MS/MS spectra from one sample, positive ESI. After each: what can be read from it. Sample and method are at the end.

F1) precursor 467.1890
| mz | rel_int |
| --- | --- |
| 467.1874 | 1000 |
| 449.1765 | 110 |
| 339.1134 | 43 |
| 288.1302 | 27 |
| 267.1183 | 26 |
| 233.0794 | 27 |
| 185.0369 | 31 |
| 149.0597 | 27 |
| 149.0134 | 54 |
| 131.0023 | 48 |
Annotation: Ion formula probably C21H32NaO10+. This scan alone may not settle the call. Elutes at 1.8 min.

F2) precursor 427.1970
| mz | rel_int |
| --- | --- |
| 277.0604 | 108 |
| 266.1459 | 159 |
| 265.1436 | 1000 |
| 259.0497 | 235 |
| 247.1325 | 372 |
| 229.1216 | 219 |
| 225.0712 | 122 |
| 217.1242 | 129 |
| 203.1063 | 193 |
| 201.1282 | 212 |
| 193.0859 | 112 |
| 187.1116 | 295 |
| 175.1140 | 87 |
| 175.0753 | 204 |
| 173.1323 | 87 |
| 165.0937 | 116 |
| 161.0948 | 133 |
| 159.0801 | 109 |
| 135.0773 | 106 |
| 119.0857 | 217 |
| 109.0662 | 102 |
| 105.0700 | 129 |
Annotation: Ion C21H31O9+, likely [M+H]+ of C21H30O9; structure open. (p = 0.88). Elutes at 1.9 min.
Peak formulas, by exact mass: 265.1436 C15H21O4+; 247.1325 C15H19O3+; 229.1216 C15H17O2+; 217.1242 C14H17O2+; 203.1063 C13H15O2+; 201.1282 C14H17O+; 193.0859 C11H13O3+; 187.1116 C13H15O+; 175.1140 C12H15O+; 175.0753 C11H11O2+; 173.1323 C13H17+; 165.0937 C10H13O2+; 159.0801 C11H11O+; 119.0857 C9H11+; 109.0662 C7H9O+; 105.0700 C8H9+

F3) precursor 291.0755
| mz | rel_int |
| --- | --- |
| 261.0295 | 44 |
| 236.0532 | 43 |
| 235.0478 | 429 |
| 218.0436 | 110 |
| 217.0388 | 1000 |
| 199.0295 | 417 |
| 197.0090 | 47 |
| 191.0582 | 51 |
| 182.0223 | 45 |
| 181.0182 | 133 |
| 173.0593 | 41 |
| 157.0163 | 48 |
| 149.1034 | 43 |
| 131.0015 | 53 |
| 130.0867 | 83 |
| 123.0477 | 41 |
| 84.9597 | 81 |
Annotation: Reads as metal adduct ion. (p = 0.58). Elutes at 1.9 min.

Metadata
Source: Homo sapiens
MS platform: maXis
Preparation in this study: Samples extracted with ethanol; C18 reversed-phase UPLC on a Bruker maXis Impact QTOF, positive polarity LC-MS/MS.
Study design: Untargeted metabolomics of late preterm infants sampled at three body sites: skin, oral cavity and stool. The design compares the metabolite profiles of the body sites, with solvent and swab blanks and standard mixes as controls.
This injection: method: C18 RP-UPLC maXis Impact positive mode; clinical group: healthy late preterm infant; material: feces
